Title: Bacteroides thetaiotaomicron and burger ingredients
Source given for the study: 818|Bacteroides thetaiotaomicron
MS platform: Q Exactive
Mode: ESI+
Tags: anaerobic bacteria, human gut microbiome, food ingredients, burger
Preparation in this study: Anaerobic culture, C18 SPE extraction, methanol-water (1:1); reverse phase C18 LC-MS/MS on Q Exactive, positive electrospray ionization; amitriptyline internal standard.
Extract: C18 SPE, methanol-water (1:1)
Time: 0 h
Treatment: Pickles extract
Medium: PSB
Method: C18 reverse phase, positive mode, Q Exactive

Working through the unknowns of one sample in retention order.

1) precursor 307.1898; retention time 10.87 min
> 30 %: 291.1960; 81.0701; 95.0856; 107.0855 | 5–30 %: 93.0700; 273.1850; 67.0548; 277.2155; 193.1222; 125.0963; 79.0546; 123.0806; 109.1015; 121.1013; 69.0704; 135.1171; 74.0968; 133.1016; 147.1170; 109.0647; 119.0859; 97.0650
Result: The ion is C18H27O4+. Estimated probability 0.96.
Assigned peaks: 193.1222 = C12H17O2+ | 147.1170 = C11H15+ | 135.1171 = C10H15+ | 133.1016 = C10H13+ | 125.0963 = C8H13O+ | 123.0806 = C8H11O+ | 121.1013 = C9H13+ | 119.0859 = C9H11+ | 109.1015 = C8H13+ | 109.0647 = C7H9O+ | 107.0855 = C8H11+ | 97.0650 = C6H9O+ | 95.0856 = C7H11+ | 93.0700 = C7H9+ | 81.0701 = C6H9+ | 79.0546 = C6H7+ | 69.0704 = C5H9+ | 67.0548 = C5H7+

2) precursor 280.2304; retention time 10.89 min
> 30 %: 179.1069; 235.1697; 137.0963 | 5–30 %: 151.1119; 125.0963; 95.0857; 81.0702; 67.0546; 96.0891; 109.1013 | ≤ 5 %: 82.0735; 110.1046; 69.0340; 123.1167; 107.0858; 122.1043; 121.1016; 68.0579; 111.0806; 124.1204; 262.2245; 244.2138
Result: Small ions: 67.0546 C5H7+. Formula: undetermined. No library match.

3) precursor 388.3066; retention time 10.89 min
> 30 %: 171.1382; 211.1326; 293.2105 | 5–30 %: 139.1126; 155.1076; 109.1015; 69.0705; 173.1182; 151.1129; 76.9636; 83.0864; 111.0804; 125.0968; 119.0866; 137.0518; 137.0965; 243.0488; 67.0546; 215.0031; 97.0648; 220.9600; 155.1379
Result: Ion C21H42NO5+, likely [M+NH4]+ of C21H38O5; structure open. Estimated probability 0.77.
Assigned peaks: 293.2105 = C18H29O3+ (C3H13NO2 lost) | 211.1326 = C12H19O3+ | 173.1182 = C9H17O3+ | 171.1382 = C10H19O2+ | 155.1076 = C9H15O2+ | 151.1129 = C10H15O+ | 139.1126 = C9H15O+ | 137.0965 = C9H13O+ | 125.0968 = C8H13O+ | 119.0866 = C9H11+ | 111.0804 = C7H11O+ | 109.1015 = C8H13+ | 97.0648 = C6H9O+ | 83.0864 = C6H11+ | 69.0705 = C5H9+ | 67.0546 = C5H7+

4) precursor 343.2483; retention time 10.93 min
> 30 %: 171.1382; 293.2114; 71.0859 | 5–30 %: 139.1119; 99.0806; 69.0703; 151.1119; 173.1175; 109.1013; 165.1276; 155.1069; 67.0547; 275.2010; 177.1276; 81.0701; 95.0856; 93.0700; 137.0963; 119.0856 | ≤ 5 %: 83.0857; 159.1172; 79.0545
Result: A weak lead: FA 18:2;O3 methyl ester, C19H34O5, [M+H]+. Estimated probability 0.59.
Assigned peaks: 293.2114 = C18H29O3+ (CH6O2 lost) | 275.2010 = C18H27O2+ (CH8O3 lost) | 177.1276 = C12H17O+ | 173.1175 = C9H17O3+ | 171.1382 = C10H19O2+ | 165.1276 = C11H17O+ | 159.1172 = C12H15+ | 155.1069 = C9H15O2+ | 151.1119 = C10H15O+ | 139.1119 = C9H15O+ | 137.0963 = C9H13O+ | 119.0856 = C9H11+ | 109.1013 = C8H13+ | 99.0806 = C6H11O+ | 95.0856 = C7H11+ | 93.0700 = C7H9+ | 83.0857 = C6H11+ | 81.0701 = C6H9+ | 79.0545 = C6H7+ | 71.0859 = C5H11+ | 69.0703 = C5H9+ | 67.0547 = C5H7+

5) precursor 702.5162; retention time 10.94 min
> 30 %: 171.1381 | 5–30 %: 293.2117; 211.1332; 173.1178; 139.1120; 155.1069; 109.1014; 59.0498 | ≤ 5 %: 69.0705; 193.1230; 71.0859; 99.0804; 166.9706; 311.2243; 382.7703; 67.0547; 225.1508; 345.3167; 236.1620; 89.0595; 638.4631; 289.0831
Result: A weak lead: FA 18:2;O3 methyl ester, C19H34O5, [2M+NH4]+. This ion alone may not settle the call. Estimated probability 0.55.
Assigned peaks: 293.2117 = C18H29O3+ | 211.1332 = C12H19O3+ | 193.1230 = C12H17O2+ | 173.1178 = C9H17O3+ | 171.1381 = C10H19O2+ | 155.1069 = C9H15O2+ | 139.1120 = C9H15O+ | 109.1014 = C8H13+ | 69.0705 = C5H9+ | 59.0498 = C3H7O+

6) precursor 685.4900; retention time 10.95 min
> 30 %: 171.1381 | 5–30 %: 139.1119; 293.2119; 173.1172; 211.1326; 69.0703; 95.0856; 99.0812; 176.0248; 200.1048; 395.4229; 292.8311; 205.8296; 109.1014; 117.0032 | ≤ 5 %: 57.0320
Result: Ion formula probably C38H69O10+. Estimated probability 0.66.
Assigned peaks: 293.2119 = C18H29O3+ | 211.1326 = C12H19O3+ | 173.1172 = C9H17O3+ | 171.1381 = C10H19O2+ | 139.1119 = C9H15O+ | 109.1014 = C8H13+ | 99.0812 = C6H11O+ | 95.0856 = C7H11+ | 69.0703 = C5H9+

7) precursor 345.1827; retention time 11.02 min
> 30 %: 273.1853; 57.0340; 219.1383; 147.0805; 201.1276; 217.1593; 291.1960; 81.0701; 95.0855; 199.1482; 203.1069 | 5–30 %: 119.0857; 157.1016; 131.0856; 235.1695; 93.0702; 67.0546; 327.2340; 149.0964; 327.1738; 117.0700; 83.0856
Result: Ion formula probably C18H30ClO4+. This ion alone may not settle the call. Estimated probability 0.72.
Assigned peaks: 291.1960 = C18H27O3+ (H3ClO lost) | 273.1853 = C18H25O2+ (H5ClO2 lost) | 235.1695 = C15H23O2+ | 217.1593 = C15H21O+ | 199.1482 = C15H19+ | 157.1016 = C12H13+ | 149.0964 = C10H13O+ | 147.0805 = C10H11O+ | 131.0856 = C10H11+ | 119.0857 = C9H11+ | 117.0700 = C9H9+ | 95.0855 = C7H11+ | 93.0702 = C7H9+ | 83.0856 = C6H11+ | 81.0701 = C6H9+ | 67.0546 = C5H7+ | 57.0340 = C3H5O+

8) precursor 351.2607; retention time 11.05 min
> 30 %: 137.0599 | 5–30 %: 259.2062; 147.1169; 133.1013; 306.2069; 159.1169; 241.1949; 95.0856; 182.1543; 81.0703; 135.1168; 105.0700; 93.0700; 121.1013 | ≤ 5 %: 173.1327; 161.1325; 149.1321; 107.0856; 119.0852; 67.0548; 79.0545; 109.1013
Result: Small ions: 147.1169 C11H15+, 137.0599 C8H9O2+, 135.1168 C10H15+, 133.1013 C10H13+, 121.1013 C9H13+, 105.0700 C8H9+, 95.0856 C7H11+, 93.0700 C7H9+, 81.0703 C6H9+. Formula: undetermined. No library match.

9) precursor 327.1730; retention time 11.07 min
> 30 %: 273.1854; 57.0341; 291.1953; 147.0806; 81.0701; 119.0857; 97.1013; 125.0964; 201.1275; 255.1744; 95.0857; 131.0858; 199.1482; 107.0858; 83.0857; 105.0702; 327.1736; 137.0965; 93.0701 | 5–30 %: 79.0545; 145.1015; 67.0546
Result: Ion formula probably C18H28ClO3+. Estimated probability 0.78.
Assigned peaks: 327.1736 = C18H28ClO3+ precursor | 291.1953 = C18H27O3+ (HCl lost) | 273.1854 = C18H25O2+ (H3ClO lost) | 255.1744 = C18H23O+ (H5ClO2 lost) | 199.1482 = C15H19+ | 147.0806 = C10H11O+ | 145.1015 = C11H13+ | 137.0965 = C9H13O+ | 131.0858 = C10H11+ | 125.0964 = C8H13O+ | 119.0857 = C9H11+ | 107.0858 = C8H11+ | 105.0702 = C8H9+ | 97.1013 = C7H13+ | 95.0857 = C7H11+ | 93.0701 = C7H9+ | 83.0857 = C6H11+ | 81.0701 = C6H9+ | 79.0545 = C6H7+ | 67.0546 = C5H7+ | 57.0341 = C3H5O+

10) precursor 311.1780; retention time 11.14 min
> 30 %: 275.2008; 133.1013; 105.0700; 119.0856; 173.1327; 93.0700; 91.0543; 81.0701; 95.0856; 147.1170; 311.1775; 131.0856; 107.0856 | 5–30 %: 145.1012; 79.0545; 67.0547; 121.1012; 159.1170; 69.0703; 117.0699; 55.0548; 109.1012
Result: Ion formula probably C18H28ClO2+. Estimated probability 0.50.
Assigned peaks: 311.1775 = C18H28ClO2+ precursor | 275.2008 = C18H27O2+ (HCl lost) | 173.1327 = C13H17+ | 159.1170 = C12H15+ | 147.1170 = C11H15+ | 145.1012 = C11H13+ | 133.1013 = C10H13+ | 131.0856 = C10H11+ | 121.1012 = C9H13+ | 119.0856 = C9H11+ | 117.0699 = C9H9+ | 109.1012 = C8H13+ | 107.0856 = C8H11+ | 105.0700 = C8H9+ | 95.0856 = C7H11+ | 93.0700 = C7H9+ | 91.0543 = C7H7+ | 81.0701 = C6H9+ | 79.0545 = C6H7+ | 69.0703 = C5H9+ | 67.0547 = C5H7+ | 55.0548 = C4H7+

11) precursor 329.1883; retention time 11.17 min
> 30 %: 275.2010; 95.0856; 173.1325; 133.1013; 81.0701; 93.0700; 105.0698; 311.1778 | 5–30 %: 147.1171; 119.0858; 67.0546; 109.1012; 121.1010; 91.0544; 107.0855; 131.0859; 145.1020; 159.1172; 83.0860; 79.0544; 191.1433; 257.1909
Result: Precursor loses H2O to 311.1778. Small ions: 173.1325 C13H17+, 159.1172 C12H15+, 147.1171 C11H15+, 133.1013 C10H13+, 131.0859 C10H11+, 121.1010 C9H13+, 119.0858 C9H11+, 109.1012 C8H13+, 107.0855 C8H11+, 105.0698 C8H9+, 95.0856 C7H11+, 93.0700 C7H9+, 91.0544 C7H7+, 83.0860 C6H11+, 81.0701 C6H9+, 79.0544 C6H7+, 67.0546 C5H7+. Ranked ion formulas (unconfirmed): C18H30ClO3+ 0.13. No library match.

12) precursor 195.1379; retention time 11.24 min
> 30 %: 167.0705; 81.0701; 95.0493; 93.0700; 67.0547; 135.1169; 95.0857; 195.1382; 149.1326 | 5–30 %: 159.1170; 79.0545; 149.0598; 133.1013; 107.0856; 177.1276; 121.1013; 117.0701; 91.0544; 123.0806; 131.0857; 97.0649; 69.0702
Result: The ion is C12H19O2+. Estimated probability 1.00.
Assigned peaks: 195.1382 = C12H19O2+ precursor | 177.1276 = C12H17O+ (H2O lost) | 159.1170 = C12H15+ (2 H2O lost) | 149.1326 = C11H17+ (CH2O2 lost) | 135.1169 = C10H15+ (C2H4O2 lost) | 133.1013 = C10H13+ (C2H6O2 lost) | 131.0857 = C10H11+ (C2H8O2 lost) | 123.0806 = C8H11O+ (C4H8O lost) | 121.1013 = C9H13+ (C3H6O2 lost) | 117.0701 = C9H9+ (C3H10O2 lost) | 107.0856 = C8H11+ (C4H8O2 lost) | 97.0649 = C6H9O+ (C6H10O lost) | 95.0857 = C7H11+ | 95.0493 = C6H7O+ | 93.0700 = C7H9+ | 91.0544 = C7H7+ | 81.0701 = C6H9+ | 79.0545 = C6H7+ | 69.0702 = C5H9+ | 67.0547 = C5H7+

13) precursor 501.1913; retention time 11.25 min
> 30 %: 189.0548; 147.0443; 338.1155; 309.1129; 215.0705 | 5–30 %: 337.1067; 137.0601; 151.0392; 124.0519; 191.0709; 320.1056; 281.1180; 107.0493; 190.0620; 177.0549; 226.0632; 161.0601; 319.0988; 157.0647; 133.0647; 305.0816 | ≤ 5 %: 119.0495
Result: Ranked ion formulas (unconfirmed): C30H29O7+ 0.89. If C30H29O7+: fragment formulas: 337.1067 C20H17O5+, 309.1129 C19H17O4+, 305.0816 C19H13O4+, 281.1180 C18H17O3+, 215.0705 C13H11O3+, 191.0709 C11H11O3+, 189.0548 C11H9O3+, 177.0549 C10H9O3+, 161.0601 C10H9O2+, 157.0647 C11H9O+, 151.0392 C8H7O3+, 147.0443 C9H7O2+, 137.0601 C8H9O2+, 133.0647 C9H9O+, 119.0495 C8H7O+, 107.0493 C7H7O+. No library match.

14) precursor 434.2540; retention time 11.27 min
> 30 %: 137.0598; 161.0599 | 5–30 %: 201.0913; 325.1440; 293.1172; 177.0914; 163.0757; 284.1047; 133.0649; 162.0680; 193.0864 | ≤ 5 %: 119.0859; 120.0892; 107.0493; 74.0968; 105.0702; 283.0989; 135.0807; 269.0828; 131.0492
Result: Ion C24H36NO6+, likely [M+NH4]+ of C24H32O6; structure open. Estimated probability 0.85.
Assigned peaks: 201.0913 = C13H13O2+ | 193.0864 = C11H13O3+ | 177.0914 = C11H13O2+ | 163.0757 = C10H11O2+ | 161.0599 = C10H9O2+ | 137.0598 = C8H9O2+ | 133.0649 = C9H9O+ | 119.0859 = C9H11+
Structure candidates for C24H32O6 [M+NH4]+, most likely first: C=CCc1ccc(OC(CO)C(OCCCC)c2ccc(O)c(OC)c2)c(OC)c1 (in silico): 17% | not listed: 83%

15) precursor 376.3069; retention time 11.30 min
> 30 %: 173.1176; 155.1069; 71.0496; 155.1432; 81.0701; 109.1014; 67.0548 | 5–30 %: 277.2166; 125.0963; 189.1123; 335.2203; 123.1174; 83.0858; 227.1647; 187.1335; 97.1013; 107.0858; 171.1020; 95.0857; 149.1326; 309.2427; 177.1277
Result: Ion C20H42NO5+, likely [M+NH4]+ of C20H38O5; structure open. Class: Fatty Acyls. Estimated probability 0.85.
Assigned peaks: 309.2427 = C19H33O3+ (CH9NO2 lost) | 277.2166 = C18H29O2+ (C2H13NO3 lost) | 189.1123 = C9H17O4+ | 187.1335 = C10H19O3+ | 177.1277 = C12H17O+ | 173.1176 = C9H17O3+ | 171.1020 = C9H15O3+ | 155.1432 = C10H19O+ | 155.1069 = C9H15O2+ | 149.1326 = C11H17+ | 125.0963 = C8H13O+ | 123.1174 = C9H15+ | 109.1014 = C8H13+ | 107.0858 = C8H11+ | 97.1013 = C7H13+ | 95.0857 = C7H11+ | 83.0858 = C6H11+ | 81.0701 = C6H9+ | 71.0496 = C4H7O+ | 67.0548 = C5H7+
